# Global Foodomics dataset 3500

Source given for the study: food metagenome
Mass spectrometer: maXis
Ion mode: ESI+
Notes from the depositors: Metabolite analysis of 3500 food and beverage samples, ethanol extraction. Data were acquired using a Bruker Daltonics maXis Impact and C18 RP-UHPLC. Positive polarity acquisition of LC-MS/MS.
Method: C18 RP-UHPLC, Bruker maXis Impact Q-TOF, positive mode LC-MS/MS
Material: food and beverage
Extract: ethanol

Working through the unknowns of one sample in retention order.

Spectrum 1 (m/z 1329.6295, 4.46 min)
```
(145.051, 10) = C6H9O4+
(163.061, 16) = C6H11O5+
(295.103, 21) = C11H19O9+
(325.113, 14) = C12H21O10+
(399.327, 15) = C27H43O2+
(415.321, 22) = C27H43O3+
(417.337, 100) = C27H45O3+
(418.341, 24)
(579.390, 33)
(580.395, 10)
```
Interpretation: Tentative composition C61H101O31+.

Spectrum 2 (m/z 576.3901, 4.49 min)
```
(202.110, 7) = C9H16NO4+
(203.110, 4)
(255.211, 6) = C19H27+
(576.390, 100) = C33H54NO7+ (precursor)
```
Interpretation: Tentative composition C33H54NO7+.
Possible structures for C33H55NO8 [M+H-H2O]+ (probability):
  Discodermolide, C=CC=CC(C)C(OC(N)=O)C(C)C(O)C(C)CC(C)=CC(C)C(O)C(C)C=CC(O)CC1OC(=O)C(C)C(O)C1C: 0.11
  other: 0.89

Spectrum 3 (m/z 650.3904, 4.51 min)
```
(154.088, 18) = C8H12NO2+
(161.132, 17)
(255.211, 48) = C19H27+
(273.225, 10) = C19H29O+
(435.271, 14)
(590.367, 14) = C33H52NO8+ (loss of C2H4O2)
(608.381, 48) = C33H54NO9+ (loss of C2H2O)
(609.382, 15)
(632.376, 10)
(650.390, 100) = C35H56NO10+ (precursor)
```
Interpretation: Tentative composition C35H56NO10+.

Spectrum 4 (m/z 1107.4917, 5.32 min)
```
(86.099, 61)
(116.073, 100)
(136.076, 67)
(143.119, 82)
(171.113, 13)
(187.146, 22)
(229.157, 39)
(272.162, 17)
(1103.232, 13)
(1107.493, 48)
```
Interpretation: Small ions: 116.073 C5H10NO2+. Formula: undetermined. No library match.

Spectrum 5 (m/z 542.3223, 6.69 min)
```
(146.982, 100) = C2H5NaO4P+
(164.994, 5) = C2H7NaO5P+
(240.102, 5)
(337.274, 58)
(338.278, 24)
(359.260, 6)
(483.248, 83) = C23H41NaO7P+ (loss of C3H9N)
(484.253, 25)
(485.250, 5)
(542.322, 38) = C26H50NNaO7P+ (precursor)
```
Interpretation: Likely formula C26H50NO7P ([M+Na]+, ion C26H50NNaO7P+). Class: Glycerophospholipids.

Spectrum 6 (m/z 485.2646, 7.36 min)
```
(81.072, 7)
(95.086, 6) = C7H11+
(148.998, 100) = C2H7NaO4P+
(150.001, 4)
(167.005, 4)
(263.241, 5)
(337.272, 88) = C19H38NaO3+
(338.276, 28)
(359.258, 6) = C21H36NaO3+
(485.263, 41) = C23H43NaO7P+ (precursor)
```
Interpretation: [M+Na]+ of C23H43O7P; a weak lead is CCCCCC=CCC=CCCCCCCCC(=O)OCC(O)COP(=O)(O)OCC or something close to it. Class: Glycerophospholipids.
Possible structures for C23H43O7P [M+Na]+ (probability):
  CCCCCC=CCC=CCCCCCCCC(=O)OCC(O)COP(=O)(O)OCC: 0.35
  CCCCCC=CCC=CCCCCCCCC(=O)OCC(O)COP(=O)(OC)OC (in silico): 0.07
  other: 0.58

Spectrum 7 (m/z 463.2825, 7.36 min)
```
(81.072, 4)
(95.087, 7) = C7H11+
(98.986, 9) = H4O4P+
(109.101, 6) = C8H13+
(127.017, 10) = C2H8O4P+
(155.010, 8) = C3H8O5P+
(183.044, 6)
(263.237, 4) = C18H31O+
(337.275, 100) = C21H37O3+
(338.278, 23)
```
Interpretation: [M+H]+ of C23H43O7P; a weak lead is CCCCCC=CCC=CCCCCCCCC(=O)OCC(O)COP(=O)(O)OCC or something close to it. Class: Glycerophospholipids.
Possible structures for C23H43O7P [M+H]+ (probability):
  CCCCCC=CCC=CCCCCCCCC(=O)OCC(O)COP(=O)(O)OCC: 0.41
  CCCCCC=CCC=CCCCCCCCC(=O)OC(CO)COP(=O)(O)OCC (in silico): 0.05
  other: 0.54

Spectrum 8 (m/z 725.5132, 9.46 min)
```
(148.997, 25)
(183.041, 11) = C5H12O5P+
(263.235, 23)
(337.273, 13)
(597.418, 22)
(597.486, 18)
(599.504, 100) = C39H67O4+
(600.508, 42)
(601.517, 12)
(723.486, 17)
```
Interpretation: [M+H]+ of C41H73O8P: CCCCCC=CCC=CCCCCCCCC(=O)OCC(COP(=O)(O)OCC)OC(=O)CCCCCCCC=CCC=CCCCCC, or an isomer much like it. Class: Glycerophospholipids. A better scan would help confirm this.
Possible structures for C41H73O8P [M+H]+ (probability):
  CCCCCC=CCC=CCCCCCCCC(=O)OCC(COP(=O)(O)OCC)OC(=O)CCCCCCCC=CCC=CCCCCC: 0.17
  CCC=CCC=CCC=CCCCCCC(=O)OC(COC(=O)CCCCCCCCCC=CCCCCCCCC)COP(=O)(O)OCC: 0.09
  CCCC=CCC=CCCCCCCCC(=O)OCC(COP(=O)(O)OCC)OC(=O)CCCCCCCCCC=CCC=CCCCCC: 0.05
  CCCCC=CCCCCCCCC(=O)OCC(COP(=O)(O)OCC)OC(=O)CCCCCCCCC=CCC=CCC=CCCCCC: 0.05
  CCCCC=CCC=CCCCCCCCC(=O)OCC(COP(=O)(O)OCC)OC(=O)CCCCCCCC=CCC=CCCCCCC: 0.04
  other: 0.60

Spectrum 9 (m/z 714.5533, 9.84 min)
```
(250.254, 12) = C17H32N+
(262.254, 100) = C18H32N+
(263.258, 20)
(280.263, 20) = C18H34NO+
(504.468, 10) = C29H62NO5+
(516.474, 23)
(517.479, 12)
(534.483, 20) = C38H62O+•
(712.465, 19)
(712.963, 14)
```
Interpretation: Tentatively the lipid HexCer 34:2;O3 (C40H75NO9, [M+H]+).

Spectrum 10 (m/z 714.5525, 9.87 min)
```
(250.253, 12) = C17H32N+
(262.253, 100) = C18H32N+
(263.256, 23)
(272.258, 6) = C16H34NO2+
(280.264, 16) = C18H34NO+
(516.477, 25)
(517.480, 11)
(534.489, 21) = C34H64NO3+
(535.491, 8)
(696.540, 7) = C40H74NO8+ (loss of H2O)
```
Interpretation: Tentatively the lipid HexCer 34:2;O3 (C40H75NO9, [M+H]+).

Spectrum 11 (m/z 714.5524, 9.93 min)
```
(250.254, 11) = C17H32N+
(262.253, 100) = C18H32N+
(263.257, 20)
(272.260, 6) = C16H34NO2+
(280.264, 14) = C18H34NO+
(504.477, 6) = C33H62NO2+
(516.477, 20)
(517.481, 8)
(534.488, 17) = C34H64NO3+
(535.492, 7)
```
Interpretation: Tentatively the lipid HexCer 34:2;O3 (C40H75NO9, [M+H]+).

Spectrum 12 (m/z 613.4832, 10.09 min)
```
(121.102, 17) = C9H13+
(135.119, 13) = C10H15+
(261.222, 16) = C18H29O+
(335.258, 30) = C21H35O3+
(336.266, 13) = C21H36O3+•
(337.275, 15) = C21H37O3+
(595.477, 22) = C39H63O4+ (loss of H2O)
(611.424, 14)
(611.926, 11)
(613.483, 100) = C39H65O5+ (precursor)
```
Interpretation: Likely formula C39H64O5 ([M+H]+, ion C39H65O5+). Class: Glycerolipids.

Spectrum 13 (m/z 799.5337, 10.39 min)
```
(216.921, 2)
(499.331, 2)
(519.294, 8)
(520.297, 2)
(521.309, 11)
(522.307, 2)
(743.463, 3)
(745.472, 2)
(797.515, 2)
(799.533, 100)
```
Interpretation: Tentative composition C45H77NaO8P+. Another ion of the same compound would help confirm this.

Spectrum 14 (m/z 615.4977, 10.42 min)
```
(95.088, 10)
(109.102, 15) = C8H13+
(135.117, 13) = C10H15+
(161.136, 15)
(261.223, 18) = C18H29O+
(262.225, 11)
(335.263, 25)
(337.274, 39) = C21H37O3+
(597.487, 21) = C39H65O4+ (loss of H2O)
(615.500, 100) = C39H67O5+ (precursor)
```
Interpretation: Likely formula C39H66O5 ([M+H]+, ion C39H67O5+). Class: Glycerolipids. A better scan would help confirm this.

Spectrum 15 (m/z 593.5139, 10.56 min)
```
(109.109, 8)
(245.229, 6) = C18H29+
(257.250, 6) = C16H33O2+
(263.237, 13) = C18H31O+
(313.274, 100) = C19H37O3+
(314.277, 29)
(337.275, 84) = C21H37O3+
(338.277, 15)
(575.503, 28) = C37H67O4+ (loss of H2O)
(576.509, 18)
```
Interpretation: Tentative composition C37H69O5+.

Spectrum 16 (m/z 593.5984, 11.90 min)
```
(195.972, 8)
(309.327, 27) = C20H41N2+
(310.311, 100) = C20H40NO+
(311.314, 21)
(327.336, 27) = C20H43N2O+
(328.345, 4)
(368.957, 9)
(593.599, 5) = C38H77N2O2+ (precursor)
```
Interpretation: Likely CCCCCCCCCCCCCCCCCC(=O)NCCNC(=O)CCCCCCCCCCCCCCCCC or a close isomer (C38H76N2O2, [M+H]+). Class: Fatty Acyls.
Possible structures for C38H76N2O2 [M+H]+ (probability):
  CCCCCCCCCCCCCCCCCC(=O)NCCNC(=O)CCCCCCCCCCCCCCCCC: 0.75
  other: 0.25

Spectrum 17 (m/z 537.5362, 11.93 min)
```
(195.967, 2)
(254.241, 2)
(281.295, 11) = C18H37N2+
(282.280, 100) = C18H36NO+
(283.284, 18)
(299.307, 21) = C18H39N2O+
(300.311, 4)
(537.542, 5) = C34H69N2O2+ (precursor)
```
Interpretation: [M+H]+ of C34H68N2O2; a weak lead is N-[2-(hexadecanoylamino)ethyl]hexadecanamide, CCCCCCCCCCCCCCCC(=O)NCCNC(=O)CCCCCCCCCCCCCCC or something close to it. Class: Fatty Acyls.
Possible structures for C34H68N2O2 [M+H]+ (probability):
  N-[2-(hexadecanoylamino)ethyl]hexadecanamide, CCCCCCCCCCCCCCCC(=O)NCCNC(=O)CCCCCCCCCCCCCCC: 0.68
  other: 0.32

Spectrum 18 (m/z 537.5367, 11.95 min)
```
(281.296, 17) = C18H37N2+
(282.280, 100) = C18H36NO+
(283.283, 25)
(284.286, 3)
(299.306, 19) = C18H39N2O+
(300.310, 3)
(537.536, 5) = C34H69N2O2+ (precursor)
```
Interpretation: [M+H]+ of C34H68N2O2; a weak lead is N-[2-(hexadecanoylamino)ethyl]hexadecanamide, CCCCCCCCCCCCCCCC(=O)NCCNC(=O)CCCCCCCCCCCCCCC or something close to it. Class: Fatty Acyls.
Possible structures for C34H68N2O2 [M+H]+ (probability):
  N-[2-(hexadecanoylamino)ethyl]hexadecanamide, CCCCCCCCCCCCCCCC(=O)NCCNC(=O)CCCCCCCCCCCCCCC: 0.68
  other: 0.32

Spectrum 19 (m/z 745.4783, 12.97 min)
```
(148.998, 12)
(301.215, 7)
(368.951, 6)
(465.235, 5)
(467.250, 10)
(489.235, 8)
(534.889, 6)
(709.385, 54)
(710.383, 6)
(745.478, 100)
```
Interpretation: Composition C41H71NaO8P+; not identified further. A better scan would help confirm this.

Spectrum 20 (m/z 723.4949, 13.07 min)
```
(148.998, 100) = C2H7NaO4P+
(167.010, 9)
(216.920, 7)
(443.253, 8) = C21H41NaO6P+
(467.253, 13) = C23H41NaO6P+
(575.506, 35)
(576.508, 22)
(597.487, 52)
(598.493, 33)
(723.495, 87) = C39H73NaO8P+ (precursor)
```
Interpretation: [M+Na]+ of C39H73O8P; a weak lead is CCCCCC=CCC=CCCCCCCCC(=O)OCC(COP(=O)(O)OCC)OC(=O)CCCCCCCCCCCCCCC or something close to it. Class: Glycerophospholipids.
Possible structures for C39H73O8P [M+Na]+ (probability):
  1-palmitoyl-2-linoleoyl-glycero-3-phosphoethanol, CCCCCC=CCC=CCCCCCCCC(=O)OC(COC(=O)CCCCCCCCCCCCCCC)COP(=O)(O)OCC: 0.30
  CCCCCC=CCC=CCCCCCCCC(=O)OCC(COP(=O)(O)OCC)OC(=O)CCCCCCCCCCCCCCC: 0.20
  CCCCCC=CCC=CCCCCCCCC(=O)OC(COC(=O)C(C)CCCCCCCCCCCCC)COP(=O)(O)OCC: 0.04
  other: 0.46

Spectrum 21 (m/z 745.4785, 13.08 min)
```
(148.998, 7) = C2H7NaO4P+
(216.923, 6)
(301.216, 5)
(325.211, 7)
(443.253, 5) = C21H41NaO6P+
(465.241, 4)
(467.252, 9)
(489.238, 14) = C25H39NaO6P+
(709.383, 9)
(745.477, 100) = C41H71NaO8P+ (precursor)
```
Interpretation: Likely formula C41H71O8P ([M+Na]+, ion C41H71NaO8P+). Class: Glycerophospholipids. A better scan would help confirm this.
Possible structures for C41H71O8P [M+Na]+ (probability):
  CCC=CCC=CCC=CCCCCCCCC(=O)OC(COC(=O)CCCCCCCC=CCC=CCCCCC)COP(=O)(O)OCC: 0.30
  other: 0.70

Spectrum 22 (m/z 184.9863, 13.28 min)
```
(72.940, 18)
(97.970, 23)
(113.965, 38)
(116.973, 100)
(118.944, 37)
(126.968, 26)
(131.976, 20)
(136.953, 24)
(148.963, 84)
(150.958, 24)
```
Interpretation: Reads as inorganic or metal-containing ion.
